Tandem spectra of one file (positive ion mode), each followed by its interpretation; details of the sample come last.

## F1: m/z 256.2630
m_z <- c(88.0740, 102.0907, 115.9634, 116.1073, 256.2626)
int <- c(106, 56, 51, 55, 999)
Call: The ion is C16H34NO+. A better scan would help confirm this. Observed at 7.8 min.

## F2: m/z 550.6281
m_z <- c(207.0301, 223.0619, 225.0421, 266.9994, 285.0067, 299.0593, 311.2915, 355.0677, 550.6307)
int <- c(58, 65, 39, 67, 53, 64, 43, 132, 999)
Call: Likely siloxane background ion. (p = 0.95). Observed at 8.5 min.

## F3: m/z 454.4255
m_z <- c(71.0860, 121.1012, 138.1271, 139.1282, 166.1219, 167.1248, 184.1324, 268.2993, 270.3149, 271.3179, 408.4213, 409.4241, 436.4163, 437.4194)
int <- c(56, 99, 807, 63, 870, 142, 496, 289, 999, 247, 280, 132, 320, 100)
label <- c("C5H11+", "C9H13+", "C9H16N+", NA, "C10H16NO+", NA, "C10H18NO2+", "C18H38N+", "C18H40N+", NA, NA, NA, NA, NA)
Call: Tentatively 10-(octadecylamino)-10-oxodecanoic acid, CCCCCCCCCCCCCCCCCCNC(=O)CCCCCCCCC(=O)O or a related isomer (C28H55NO3, [M+H]+). Class: Fatty Acyls. (p = 0.69). Observed at 9.2 min.
Structure candidates for C28H55NO3 [M+H]+, most likely first: 10-(octadecylamino)-10-oxodecanoic acid, CCCCCCCCCCCCCCCCCCNC(=O)CCCCCCCCC(=O)O: 69% | something else: 31%

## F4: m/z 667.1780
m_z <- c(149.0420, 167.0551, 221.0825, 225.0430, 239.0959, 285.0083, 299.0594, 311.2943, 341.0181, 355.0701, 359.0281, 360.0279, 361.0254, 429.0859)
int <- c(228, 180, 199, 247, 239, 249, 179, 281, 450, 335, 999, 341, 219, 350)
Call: Likely siloxane background ion. (p = 0.95). Observed at 9.5 min.

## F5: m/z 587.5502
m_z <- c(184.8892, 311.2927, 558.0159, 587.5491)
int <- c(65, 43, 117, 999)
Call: Likely inorganic or metal-containing ion. A better scan would help confirm this. (p = 0.72). Observed at 9.7 min.

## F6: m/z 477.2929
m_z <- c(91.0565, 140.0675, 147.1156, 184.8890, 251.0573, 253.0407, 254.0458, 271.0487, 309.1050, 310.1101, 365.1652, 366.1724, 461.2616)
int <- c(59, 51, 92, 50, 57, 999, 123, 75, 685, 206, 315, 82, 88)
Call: By mass alone: 147.1156 C11H15+. Tentative formulas, best first: C30H41N2OS+ (82% of fragment height). Observed at 9.7 min.

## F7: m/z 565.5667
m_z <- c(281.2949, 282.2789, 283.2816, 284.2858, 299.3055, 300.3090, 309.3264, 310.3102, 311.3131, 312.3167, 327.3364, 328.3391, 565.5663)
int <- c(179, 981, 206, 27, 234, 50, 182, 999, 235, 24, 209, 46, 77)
label <- c("C18H37N2+", "C18H36NO+", NA, NA, "C18H39N2O+", NA, "C20H41N2+", "C20H40NO+", NA, NA, "C20H43N2O+", NA, "C36H73N2O2+ (precursor)")
Call: Likely N-[2-(hexadecanoylamino)ethyl]octadecanamide, CCCCCCCCCCCCCCCCCC(=O)NCCNC(=O)CCCCCCCCCCCCCCC or a close isomer (C36H72N2O2, [M+H]+). Class: Fatty Acyls. (p = 0.73). Observed at 9.8 min.
Structure candidates for C36H72N2O2 [M+H]+, most likely first: N-[2-(hexadecanoylamino)ethyl]octadecanamide, CCCCCCCCCCCCCCCCCC(=O)NCCNC(=O)CCCCCCCCCCCCCCC: 73% | something else: 27%

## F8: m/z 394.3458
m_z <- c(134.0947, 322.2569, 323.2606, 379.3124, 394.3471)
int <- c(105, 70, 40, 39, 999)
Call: The ion is C28H44N+. A better scan would help confirm this. Observed at 9.9 min.

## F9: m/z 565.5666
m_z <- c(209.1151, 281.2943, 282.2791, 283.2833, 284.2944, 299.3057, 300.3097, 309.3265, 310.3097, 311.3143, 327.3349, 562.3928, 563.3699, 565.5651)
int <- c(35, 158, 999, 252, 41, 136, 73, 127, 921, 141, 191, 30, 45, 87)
label <- c(NA, "C18H37N2+", "C18H36NO+", NA, "C18H38NO+", "C18H39N2O+", NA, "C20H41N2+", "C20H40NO+", NA, "C20H43N2O+", NA, NA, "C36H73N2O2+ (precursor)")
Call: Likely N-[2-(hexadecanoylamino)ethyl]octadecanamide, CCCCCCCCCCCCCCCCCC(=O)NCCNC(=O)CCCCCCCCCCCCCCC or a close isomer (C36H72N2O2, [M+H]+). Class: Fatty Acyls. (p = 0.73). Observed at 10.3 min.
Structure candidates for C36H72N2O2 [M+H]+, most likely first: N-[2-(hexadecanoylamino)ethyl]octadecanamide, CCCCCCCCCCCCCCCCCC(=O)NCCNC(=O)CCCCCCCCCCCCCCC: 73% | something else: 27%

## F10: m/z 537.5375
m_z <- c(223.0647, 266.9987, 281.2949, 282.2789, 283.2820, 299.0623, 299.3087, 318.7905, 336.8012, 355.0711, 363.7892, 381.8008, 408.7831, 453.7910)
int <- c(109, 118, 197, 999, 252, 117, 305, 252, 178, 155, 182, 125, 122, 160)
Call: Likely N-[2-(hexadecanoylamino)ethyl]hexadecanamide, CCCCCCCCCCCCCCCC(=O)NCCNC(=O)CCCCCCCCCCCCCCC or a close isomer (C34H68N2O2, [M+H]+). Much of the strong signal is not assigned to this ion. Observed at 10.3 min.

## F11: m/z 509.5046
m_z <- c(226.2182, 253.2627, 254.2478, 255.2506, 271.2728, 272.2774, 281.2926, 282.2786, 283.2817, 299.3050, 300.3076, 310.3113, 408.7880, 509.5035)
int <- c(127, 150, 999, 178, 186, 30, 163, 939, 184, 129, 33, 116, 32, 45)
label <- c(NA, "C16H33N2+", "C16H32NO+", NA, "C16H35N2O+", NA, "C18H37N2+", "C18H36NO+", NA, "C18H39N2O+", NA, NA, NA, "C32H65N2O2+ (precursor)")
Call: Tentatively N-[2-(tetradecanoylamino)ethyl]hexadecanamide, CCCCCCCCCCCCCCCC(=O)NCCNC(=O)CCCCCCCCCCCCC or a related isomer (C32H64N2O2, [M+H]+). Class: Fatty Acyls. (p = 0.50). Observed at 10.6 min.
Structure candidates for C32H64N2O2 [M+H]+, most likely first: N-[2-(tetradecanoylamino)ethyl]hexadecanamide, CCCCCCCCCCCCCCCC(=O)NCCNC(=O)CCCCCCCCCCCCC: 50% | something else: 50%

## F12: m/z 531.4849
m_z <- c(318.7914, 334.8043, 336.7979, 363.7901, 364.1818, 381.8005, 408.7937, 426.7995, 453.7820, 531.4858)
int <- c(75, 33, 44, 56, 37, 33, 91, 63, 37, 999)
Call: The ion is C32H64N2NaO2+. This ion alone may not settle the call. Observed at 10.6 min.

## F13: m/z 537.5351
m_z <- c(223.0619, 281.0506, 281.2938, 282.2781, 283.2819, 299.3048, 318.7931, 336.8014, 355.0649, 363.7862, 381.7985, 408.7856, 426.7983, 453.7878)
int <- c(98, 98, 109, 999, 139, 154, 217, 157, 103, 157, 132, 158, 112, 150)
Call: Likely N-[2-(hexadecanoylamino)ethyl]hexadecanamide, CCCCCCCCCCCCCCCC(=O)NCCNC(=O)CCCCCCCCCCCCCCC or a close isomer (C34H68N2O2, [M+H]+). Much of the strong signal is not assigned to this ion. Observed at 10.9 min.

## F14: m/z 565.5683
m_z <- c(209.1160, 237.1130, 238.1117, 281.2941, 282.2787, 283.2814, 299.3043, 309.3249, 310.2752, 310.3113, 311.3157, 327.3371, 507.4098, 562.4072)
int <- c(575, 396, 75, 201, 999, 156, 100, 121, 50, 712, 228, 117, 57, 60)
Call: Likely N-[2-(hexadecanoylamino)ethyl]octadecanamide, CCCCCCCCCCCCCCCCCC(=O)NCCNC(=O)CCCCCCCCCCCCCCC or a close isomer (C36H72N2O2, [M+H]+). Observed at 11.0 min.

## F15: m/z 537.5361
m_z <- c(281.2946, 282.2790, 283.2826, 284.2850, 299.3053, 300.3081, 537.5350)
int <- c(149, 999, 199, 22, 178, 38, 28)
label <- c("C18H37N2+", "C18H36NO+", NA, NA, "C18H39N2O+", NA, "C34H69N2O2+ (precursor)")
Call: Tentatively N-[2-(hexadecanoylamino)ethyl]hexadecanamide, CCCCCCCCCCCCCCCC(=O)NCCNC(=O)CCCCCCCCCCCCCCC or a related isomer (C34H68N2O2, [M+H]+). Class: Fatty Acyls. (p = 0.68). Observed at 11.5 min.
Structure candidates for C34H68N2O2 [M+H]+, most likely first: N-[2-(hexadecanoylamino)ethyl]hexadecanamide, CCCCCCCCCCCCCCCC(=O)NCCNC(=O)CCCCCCCCCCCCCCC: 68% | something else: 32%

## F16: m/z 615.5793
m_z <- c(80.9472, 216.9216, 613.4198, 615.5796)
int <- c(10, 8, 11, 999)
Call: The ion is C38H76N2NaO2+. This ion alone may not settle the call. Observed at 11.8 min.

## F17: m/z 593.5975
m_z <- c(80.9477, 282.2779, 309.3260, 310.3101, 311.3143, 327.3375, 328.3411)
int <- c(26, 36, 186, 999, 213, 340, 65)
label <- c(NA, NA, "C20H41N2+", "C20H40NO+", NA, "C20H43N2O+", NA)
Call: Likely CCCCCCCCCCCCCCCCCC(=O)NCCNC(=O)CCCCCCCCCCCCCCCCC or a close isomer (C38H76N2O2, [M+H]+). Class: Fatty Acyls. (p = 0.75). Observed at 11.9 min.
Structure candidates for C38H76N2O2 [M+H]+, most likely first: CCCCCCCCCCCCCCCCCC(=O)NCCNC(=O)CCCCCCCCCCCCCCCCC: 75% | something else: 25%

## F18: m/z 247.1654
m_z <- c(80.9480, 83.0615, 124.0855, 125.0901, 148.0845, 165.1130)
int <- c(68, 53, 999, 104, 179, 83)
label <- c(NA, NA, "C6H10N3+", NA, NA, "C8H13N4+")
Call: Tentative composition C12H19N6+. (p = 0.74). Observed at 12.1 min.

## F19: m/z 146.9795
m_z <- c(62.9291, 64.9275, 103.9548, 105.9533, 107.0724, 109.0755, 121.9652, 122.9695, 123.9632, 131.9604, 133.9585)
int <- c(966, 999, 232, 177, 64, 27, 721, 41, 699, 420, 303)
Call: Likely inorganic or metal-containing ion. (p = 0.80). Observed at 12.1 min.

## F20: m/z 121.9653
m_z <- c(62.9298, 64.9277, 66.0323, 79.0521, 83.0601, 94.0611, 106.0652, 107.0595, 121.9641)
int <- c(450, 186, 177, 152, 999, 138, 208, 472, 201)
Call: Likely inorganic or metal-containing ion. (p = 0.80). Observed at 12.1 min.

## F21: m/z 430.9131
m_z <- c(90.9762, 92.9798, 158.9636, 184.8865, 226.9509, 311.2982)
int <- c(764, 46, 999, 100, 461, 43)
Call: Reads as salt cluster ion (C6H6O12Na7+). (p = 0.84). Observed at 12.2 min.

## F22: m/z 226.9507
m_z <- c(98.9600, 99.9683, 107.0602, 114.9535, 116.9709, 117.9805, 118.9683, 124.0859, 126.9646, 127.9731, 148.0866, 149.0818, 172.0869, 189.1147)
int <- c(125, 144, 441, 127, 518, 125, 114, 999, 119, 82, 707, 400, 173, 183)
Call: Likely inorganic or metal-containing ion. A better scan would help confirm this. (p = 0.78). Observed at 12.2 min.

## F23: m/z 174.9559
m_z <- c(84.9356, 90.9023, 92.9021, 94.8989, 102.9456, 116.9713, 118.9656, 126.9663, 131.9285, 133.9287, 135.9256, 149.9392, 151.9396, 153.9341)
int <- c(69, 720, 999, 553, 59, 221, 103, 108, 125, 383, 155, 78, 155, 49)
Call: Likely inorganic or metal-containing ion. (p = 0.80). Observed at 12.2 min.

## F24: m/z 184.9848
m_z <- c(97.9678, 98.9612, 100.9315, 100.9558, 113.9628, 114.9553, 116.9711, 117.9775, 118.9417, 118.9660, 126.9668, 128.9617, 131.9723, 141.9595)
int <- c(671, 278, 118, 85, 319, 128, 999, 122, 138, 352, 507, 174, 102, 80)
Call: Likely inorganic or metal-containing ion. (p = 0.80). Observed at 12.3 min.

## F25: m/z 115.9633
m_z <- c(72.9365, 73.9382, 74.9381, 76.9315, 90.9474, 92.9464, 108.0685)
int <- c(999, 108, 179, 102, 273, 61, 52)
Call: Likely inorganic or metal-containing ion. (p = 0.80). Observed at 12.3 min.

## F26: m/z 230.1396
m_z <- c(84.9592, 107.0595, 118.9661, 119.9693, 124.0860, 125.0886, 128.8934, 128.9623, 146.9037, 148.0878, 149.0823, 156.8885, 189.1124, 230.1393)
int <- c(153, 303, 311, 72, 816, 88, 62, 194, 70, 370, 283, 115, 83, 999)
label <- c(NA, "C6H7N2+", NA, NA, "C6H10N3+", NA, NA, NA, NA, NA, "C7H9N4+", NA, "C10H13N4+", "C12H16N5+ (precursor)")
Call: Tentative composition C12H16N5+. A better scan would help confirm this. (p = 0.88). Observed at 12.3 min.

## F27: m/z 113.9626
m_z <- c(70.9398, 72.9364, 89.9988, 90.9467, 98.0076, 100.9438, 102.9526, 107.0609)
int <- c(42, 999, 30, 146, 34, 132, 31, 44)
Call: Likely inorganic or metal-containing ion. (p = 0.80). Observed at 12.3 min.

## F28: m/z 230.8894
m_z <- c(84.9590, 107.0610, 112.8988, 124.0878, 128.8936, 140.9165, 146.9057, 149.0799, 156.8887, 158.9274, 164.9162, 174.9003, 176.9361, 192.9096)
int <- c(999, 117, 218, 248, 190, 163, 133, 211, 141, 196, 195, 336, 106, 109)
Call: Likely inorganic or metal-containing ion. (p = 0.80). Observed at 12.3 min.

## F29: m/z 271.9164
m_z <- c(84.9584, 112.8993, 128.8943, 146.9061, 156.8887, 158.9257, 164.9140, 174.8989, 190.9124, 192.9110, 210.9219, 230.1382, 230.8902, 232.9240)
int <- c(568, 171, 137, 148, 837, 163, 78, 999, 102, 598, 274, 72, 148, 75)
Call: Likely inorganic or metal-containing ion. (p = 0.80). Observed at 12.3 min.

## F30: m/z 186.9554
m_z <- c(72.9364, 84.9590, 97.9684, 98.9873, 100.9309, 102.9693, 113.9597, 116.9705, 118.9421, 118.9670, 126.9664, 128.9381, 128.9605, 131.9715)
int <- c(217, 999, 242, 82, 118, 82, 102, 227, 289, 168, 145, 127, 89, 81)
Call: Likely inorganic or metal-containing ion. (p = 0.80). Observed at 12.4 min.

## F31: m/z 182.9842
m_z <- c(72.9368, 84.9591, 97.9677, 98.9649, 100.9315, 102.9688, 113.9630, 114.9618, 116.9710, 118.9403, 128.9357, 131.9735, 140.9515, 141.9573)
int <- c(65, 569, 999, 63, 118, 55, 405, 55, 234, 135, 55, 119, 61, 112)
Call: Likely inorganic or metal-containing ion. (p = 0.80). Observed at 12.4 min.

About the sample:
Source: Acinonyx jubatus
MS platform: maXis
Extract: 50% methanol
Treatment: diet transition phase 1
Material: feces
Method: C18 UHPLC, maXis Q-TOF, positive mode
Data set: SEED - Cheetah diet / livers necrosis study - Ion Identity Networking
